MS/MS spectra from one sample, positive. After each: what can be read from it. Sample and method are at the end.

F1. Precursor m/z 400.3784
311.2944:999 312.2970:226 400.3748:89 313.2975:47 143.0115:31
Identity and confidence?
[M]+ of C24H50NO3; a weak lead is 2-hydroxyethyl-dimethyl-(2-octadecanoyloxyethyl)azanium, CCCCCCCCCCCCCCCCCC(=O)OCC[N+](C)(C)CCO or something close to it. Confidence 0.59. RT = 498 s.
Peaks:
m/z 400.3748 precursor
m/z 311.2944 C20H39O2+ loss of C4H11NO
Structure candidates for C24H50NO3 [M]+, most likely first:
2-hydroxyethyl-dimethyl-(2-octadecanoyloxyethyl)azanium, CCCCCCCCCCCCCCCCCC(=O)OCC[N+](C)(C)CCO: 0.59
not listed: 0.41

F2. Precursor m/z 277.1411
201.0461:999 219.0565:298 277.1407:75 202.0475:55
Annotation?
Ion formula C14H22NaO4+; adduct and structure open. Another ion of the same compound would help confirm this. Much of the strong signal is not assigned to this ion. RT = 336 s

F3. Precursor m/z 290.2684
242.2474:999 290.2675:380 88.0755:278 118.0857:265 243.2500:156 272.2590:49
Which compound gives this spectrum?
Best ion formula, uncertain: C16H36NO3+. Confidence 0.50. RT = 352 s.
Peaks:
m/z 290.2675 precursor
m/z 272.2590 C16H34NO2+ loss of H2O
m/z 242.2474 C15H32NO+ loss of CH4O2
m/z 118.0857 C5H12NO2+
m/z 88.0755 C4H10NO+
Structure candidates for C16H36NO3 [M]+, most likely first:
dodecyl-hydroxy-bis(2-hydroxyethyl)azanium, CCCCCCCCCCCC[N+](O)(CCO)CCO: 0.43
not listed: 0.57

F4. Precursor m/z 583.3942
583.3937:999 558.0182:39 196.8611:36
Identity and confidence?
Best ion formula, uncertain: C34H56NaO6+. This scan alone may not settle the call. RT = 523 s

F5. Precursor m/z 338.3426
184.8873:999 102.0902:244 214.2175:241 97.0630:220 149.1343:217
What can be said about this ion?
Ion formula C22H44NO+; adduct and structure open. This scan alone may not settle the call. Much of the strong signal is not assigned to this ion. RT = 618 s

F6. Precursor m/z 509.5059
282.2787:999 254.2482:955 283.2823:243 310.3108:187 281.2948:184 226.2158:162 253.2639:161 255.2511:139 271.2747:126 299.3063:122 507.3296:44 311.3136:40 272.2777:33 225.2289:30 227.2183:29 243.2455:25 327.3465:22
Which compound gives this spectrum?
[M+H]+ of C32H64N2O2; a weak lead is N-[2-(tetradecanoylamino)ethyl]hexadecanamide, CCCCCCCCCCCCCCCC(=O)NCCNC(=O)CCCCCCCCCCCCC or something close to it. Class: Fatty Acyls. Confidence 0.50. RT = 670 s.
Peaks:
m/z 310.3108 C20H40NO+
m/z 299.3063 C18H39N2O+
m/z 282.2787 C18H36NO+
m/z 281.2948 C18H37N2+
m/z 271.2747 C16H35N2O+
m/z 254.2482 C16H32NO+
m/z 253.2639 C16H33N2+
m/z 226.2158 C14H28NO+
Structure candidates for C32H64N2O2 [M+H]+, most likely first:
N-[2-(tetradecanoylamino)ethyl]hexadecanamide, CCCCCCCCCCCCCCCC(=O)NCCNC(=O)CCCCCCCCCCCCC: 0.50
not listed: 0.50

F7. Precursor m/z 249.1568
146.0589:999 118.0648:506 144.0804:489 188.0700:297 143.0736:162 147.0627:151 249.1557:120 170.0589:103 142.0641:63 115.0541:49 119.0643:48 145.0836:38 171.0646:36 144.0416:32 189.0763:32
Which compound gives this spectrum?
Best ion formula, uncertain: C12H22N2NaO2+. Another ion of the same compound would help confirm this. RT = 113 s

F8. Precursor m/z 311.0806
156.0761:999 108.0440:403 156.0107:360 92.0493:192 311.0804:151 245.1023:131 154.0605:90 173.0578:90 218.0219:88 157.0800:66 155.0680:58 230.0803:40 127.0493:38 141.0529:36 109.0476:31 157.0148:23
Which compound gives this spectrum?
[M+H]+ of C12H14N4O4S, probably Sulfadimethoxine, COc1cc(NS(=O)(=O)c2ccc(N)cc2)nc(OC)n1. Class: Benzene and substituted derivatives. Confidence 0.79. RT = 269 s.
Peaks:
m/z 311.0804 precursor
m/z 245.1023 C12H13N4O2+ loss of H2O2S
m/z 218.0219 C6H8N3O4S+ (*S(=O)(=O)Nc1cc(OC)nc(OC)n1)
m/z 156.0761 C6H10N3O2+ (*Nc1cc(OC)nc(OC)n1)
m/z 156.0107 C6H6NO2S+ (*S(=O)(=O)c1ccc(N)cc1)
m/z 154.0605 C6H8N3O2+ (*Nc1cc(OC)nc(OC)n1)
m/z 108.0440 C6H6NO+
m/z 92.0493 C6H6N+ (*c1ccc(N)cc1)
Structure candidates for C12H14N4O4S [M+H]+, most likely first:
Sulfadimethoxine, COc1cc(NS(=O)(=O)c2ccc(N)cc2)nc(OC)n1: 0.79
sulphamoprine, COc1cc(OC)nc(NS(=O)(=O)c2ccc(N)cc2)n1: 0.09
Sulfadoxine, COc1ncnc(NS(=O)(=O)c2ccc(N)cc2)c1OC: 0.05
not listed: 0.07

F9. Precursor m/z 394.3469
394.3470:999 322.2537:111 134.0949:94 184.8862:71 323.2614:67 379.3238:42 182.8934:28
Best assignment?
Tentatively DODPA, CC(C)(C)CC(C)(C)c1ccc(Nc2ccc(C(C)(C)CC(C)(C)C)cc2)cc1 (C28H43N, [M+H]+). Confidence 0.55. RT = 630 s.
Peaks:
m/z 394.3470 precursor
m/z 379.3238 C27H41N+•
m/z 323.2614 C23H33N+•
m/z 322.2537 C23H32N+ loss of C5H12
m/z 134.0949 C9H12N+
Structure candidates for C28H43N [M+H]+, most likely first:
DODPA, CC(C)(C)CC(C)(C)c1ccc(Nc2ccc(C(C)(C)CC(C)(C)C)cc2)cc1: 0.55
CCC(C)(C)C(C)(C)c1ccc(Nc2ccc(C(C)(C)C(C)(C)CC)cc2)cc1: 0.03
not listed: 0.42

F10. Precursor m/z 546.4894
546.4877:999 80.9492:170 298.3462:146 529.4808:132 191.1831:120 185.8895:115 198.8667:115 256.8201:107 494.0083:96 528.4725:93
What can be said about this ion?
Best ion formula, uncertain: C35H64NO3+. This scan alone may not settle the call. RT = 582 s

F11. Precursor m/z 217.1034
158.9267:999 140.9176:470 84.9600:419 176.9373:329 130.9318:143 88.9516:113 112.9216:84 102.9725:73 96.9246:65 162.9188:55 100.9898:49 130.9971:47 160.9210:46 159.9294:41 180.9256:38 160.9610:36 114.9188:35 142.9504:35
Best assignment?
Reads as inorganic or metal-containing ion. Confidence 0.80. RT = 12 s

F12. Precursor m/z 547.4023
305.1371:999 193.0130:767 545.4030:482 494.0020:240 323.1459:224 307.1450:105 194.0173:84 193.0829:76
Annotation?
Likely formula C33H54O6 ([M+H]+, ion C33H55O6+). This scan alone may not settle the call. Confidence 0.72. RT = 682 s.
Peaks:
m/z 323.1459 C17H23O6+
m/z 305.1371 C17H21O5+
m/z 193.0130 C9H5O5+
Structure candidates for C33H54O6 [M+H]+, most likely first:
Tris(2-ethylhexyl)trimellitate, CCCCC(CC)COC(=O)c1ccc(C(=O)OCC(CC)CCCC)c(C(=O)OCC(CC)CCCC)c1: 0.20
trioctyl benzene-1,2,4-tricarboxylate, CCCCCCCCOC(=O)c1ccc(C(=O)OCCCCCCCC)c(C(=O)OCCCCCCCC)c1: 0.14
tris(6-methylheptyl) benzene-1,2,4-tricarboxylate, CC(C)CCCCCOC(=O)c1ccc(C(=O)OCCCCCC(C)C)c(C(=O)OCCCCCC(C)C)c1: 0.04
trioctan-2-yl benzene-1,2,4-tricarboxylate, CCCCCCC(C)OC(=O)c1ccc(C(=O)OC(C)CCCCCC)c(C(=O)OC(C)CCCCCC)c1: 0.03
not listed: 0.59

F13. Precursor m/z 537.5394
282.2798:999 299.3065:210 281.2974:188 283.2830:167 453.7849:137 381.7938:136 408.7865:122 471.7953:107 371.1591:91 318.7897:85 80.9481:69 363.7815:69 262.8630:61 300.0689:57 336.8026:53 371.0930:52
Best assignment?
[M+H]+ of C34H68N2O2; a weak lead is N-[2-(hexadecanoylamino)ethyl]hexadecanamide, CCCCCCCCCCCCCCCC(=O)NCCNC(=O)CCCCCCCCCCCCCCC or something close to it. Class: Fatty Acyls. Confidence 0.64. RT = 650 s.
Peaks:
m/z 299.3065 C18H39N2O+
m/z 282.2798 C18H36NO+
Structure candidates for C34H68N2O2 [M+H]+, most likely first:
N-[2-(hexadecanoylamino)ethyl]hexadecanamide, CCCCCCCCCCCCCCCC(=O)NCCNC(=O)CCCCCCCCCCCCCCC: 0.64
not listed: 0.36

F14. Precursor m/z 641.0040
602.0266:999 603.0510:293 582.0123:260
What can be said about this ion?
Reads as inorganic or metal-containing ion. This scan alone may not settle the call. Confidence 0.75. RT = 8 s

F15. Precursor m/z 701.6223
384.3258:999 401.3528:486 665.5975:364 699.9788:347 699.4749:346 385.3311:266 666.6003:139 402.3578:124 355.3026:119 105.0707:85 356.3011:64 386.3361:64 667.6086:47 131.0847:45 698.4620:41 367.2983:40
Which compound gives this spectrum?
Best ion formula, uncertain: C44H81N2O4+. Class: Fatty Acyls. Confidence 0.67. RT = 577 s.
Peaks:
m/z 665.5975 C44H77N2O2+ loss of 2 H2O
m/z 401.3528 C26H45N2O+
m/z 384.3258 C26H42NO+
m/z 367.2983 C26H39O+
m/z 131.0847 C10H11+
m/z 105.0707 C8H9+
Structure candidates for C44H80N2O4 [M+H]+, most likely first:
CCCCCCC(O)CCCCCCCCCCC(=O)NCc1cccc(CNC(=O)CCCCCCCCCCC(O)CCCCCC)c1: 0.28
CCCCCCC(O)CCCCCCCCCCC(=O)NCc1ccc(CNC(=O)CCCCCCCCCCC(O)CCCCCC)cc1: 0.17
CCCCCCCC(O)CCCCCCCCCC(=O)NCc1cccc(CNC(=O)CCCCCCCCCC(O)CCCCCCC)c1: 0.03
not listed: 0.52

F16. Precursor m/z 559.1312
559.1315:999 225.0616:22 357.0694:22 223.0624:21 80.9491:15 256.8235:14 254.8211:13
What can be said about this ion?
Reads as siloxane background ion. This scan alone may not settle the call. Confidence 0.93. RT = 541 s

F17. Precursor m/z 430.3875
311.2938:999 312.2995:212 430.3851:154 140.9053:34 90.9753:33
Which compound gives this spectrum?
[M]+ of C25H52NO4; a weak lead is bis(2-hydroxyethyl)-methyl-(2-octadecanoyloxyethyl)azanium, CCCCCCCCCCCCCCCCCC(=O)OCC[N+](C)(CCO)CCO or something close to it. Confidence 0.62. RT = 484 s.
Peaks:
m/z 430.3851 precursor
m/z 311.2938 C20H39O2+
Structure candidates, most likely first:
bis(2-hydroxyethyl)-methyl-(2-octadecanoyloxyethyl)azanium, CCCCCCCCCCCCCCCCCC(=O)OCC[N+](C)(CCO)CCO as [M]+: 0.62
2-(2-prop-2-enoxyethoxy)ethyl octadecanoate, C=CCOCCOCCOC(=O)CCCCCCCCCCCCCCCCC as [M+NH4]+: 0.04
2-[2-[2-(methylamino)ethoxy]ethoxy]ethyl octadecanoate, CCCCCCCCCCCCCCCCCC(=O)OCCOCCOCCNC as [M+H]+: 0.03
not listed: 0.31

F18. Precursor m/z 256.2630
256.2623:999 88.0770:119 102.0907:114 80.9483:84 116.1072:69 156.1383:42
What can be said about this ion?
Likely formula C16H33NO ([M+H]+, ion C16H34NO+). Confidence 0.92. RT = 502 s.
Peaks:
m/z 256.2623 precursor
m/z 156.1383 C9H18NO+
m/z 116.1072 C6H14NO+
m/z 102.0907 C5H12NO+
Structure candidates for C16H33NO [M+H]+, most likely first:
Palmitamide, CCCCCCCCCCCCCCCC(N)=O: 0.27
not listed: 0.73

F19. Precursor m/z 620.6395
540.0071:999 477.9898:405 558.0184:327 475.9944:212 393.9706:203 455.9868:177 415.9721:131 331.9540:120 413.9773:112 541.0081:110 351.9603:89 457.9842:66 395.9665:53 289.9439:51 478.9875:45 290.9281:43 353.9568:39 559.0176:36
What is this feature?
Reads as inorganic or metal-containing ion. This scan alone may not settle the call. Confidence 0.64. RT = 624 s

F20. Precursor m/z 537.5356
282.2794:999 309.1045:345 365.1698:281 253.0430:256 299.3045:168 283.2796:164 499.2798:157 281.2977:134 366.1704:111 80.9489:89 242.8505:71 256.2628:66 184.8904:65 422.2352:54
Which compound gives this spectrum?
Likely N-[2-(hexadecanoylamino)ethyl]hexadecanamide, CCCCCCCCCCCCCCCC(=O)NCCNC(=O)CCCCCCCCCCCCCCC or a close isomer (C34H68N2O2, [M+H]+). Much of the strong signal is not assigned to this ion. RT = 620 s

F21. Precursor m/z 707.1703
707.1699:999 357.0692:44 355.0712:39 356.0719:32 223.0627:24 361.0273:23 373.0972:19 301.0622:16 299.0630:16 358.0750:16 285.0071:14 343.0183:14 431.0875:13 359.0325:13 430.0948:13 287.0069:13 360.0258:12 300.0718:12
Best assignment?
Reads as siloxane background ion. This scan alone may not settle the call. Confidence 0.93. RT = 605 s

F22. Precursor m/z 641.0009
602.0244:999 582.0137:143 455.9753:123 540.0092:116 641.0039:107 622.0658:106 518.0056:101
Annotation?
Reads as inorganic or metal-containing ion. This scan alone may not settle the call. Confidence 0.76. RT = 12 s

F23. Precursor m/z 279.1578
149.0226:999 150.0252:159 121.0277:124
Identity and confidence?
[M+H]+ of C16H22O4; a weak lead is Dibutyl phthalate, CCCCOC(=O)c1ccccc1C(=O)OCCCC or something close to it. Class: Benzene and substituted derivatives. Confidence 0.52. RT = 451 s.
Peaks:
m/z 149.0226 C8H5O3+
m/z 121.0277 C7H5O2+
Structure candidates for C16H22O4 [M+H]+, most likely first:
Dibutyl phthalate, CCCCOC(=O)c1ccccc1C(=O)OCCCC: 0.52
Diisobutyl phthalate, CC(C)COC(=O)c1ccccc1C(=O)OCC(C)C: 0.15
MEHP, CCCCC(CC)COC(=O)c1ccccc1C(=O)O: 0.03
not listed: 0.30

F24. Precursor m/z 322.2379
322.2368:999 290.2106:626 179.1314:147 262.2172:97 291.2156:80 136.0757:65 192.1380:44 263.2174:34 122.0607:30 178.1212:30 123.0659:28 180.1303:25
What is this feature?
[M+H]+ of C19H31NO3; a weak lead is methyl 12-(5-hydroxy-6-methyl-2-pyridinyl)dodecanoate, COC(=O)CCCCCCCCCCCc1ccc(O)c(C)n1 or something close to it. Confidence 0.51. RT = 321 s.
Peaks:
m/z 322.2368 precursor
m/z 290.2106 C18H28NO2+ loss of CH4O
m/z 262.2172 C17H28NO+ loss of C2H4O2
m/z 192.1380 C12H18NO+
m/z 178.1212 C11H16NO+
m/z 136.0757 C8H10NO+
m/z 122.0607 C7H8NO+
Structure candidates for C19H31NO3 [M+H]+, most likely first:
methyl 12-(5-hydroxy-6-methyl-2-pyridinyl)dodecanoate, COC(=O)CCCCCCCCCCCc1ccc(O)c(C)n1: 0.27
not listed: 0.73

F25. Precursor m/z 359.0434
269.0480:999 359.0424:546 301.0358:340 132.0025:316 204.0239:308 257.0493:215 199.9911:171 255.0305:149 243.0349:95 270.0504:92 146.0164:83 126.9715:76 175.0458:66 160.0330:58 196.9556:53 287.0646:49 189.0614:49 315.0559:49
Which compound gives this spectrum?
Tentatively Uric acid, O=c1[nH]c(=O)c2[nH]c(O)nc2[nH]1 (C5H4N4O3, [2M+Na]+). Another ion of the same compound would help confirm this. Confidence 0.68. RT = 16 s.
Peaks:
m/z 359.0424 precursor
m/z 315.0559 C9H8N8NaO4+ loss of CO2
m/z 269.0480 C8H6N8NaO2+ loss of C2H2O4
m/z 199.9911 C3H3N3NaO6+

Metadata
Organism: Homo sapiens
Instrument: maXis
Preparation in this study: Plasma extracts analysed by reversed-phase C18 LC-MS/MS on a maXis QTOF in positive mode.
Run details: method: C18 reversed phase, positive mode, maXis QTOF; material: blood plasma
Project: ONR - Human-Plasma - QTOF
Accession: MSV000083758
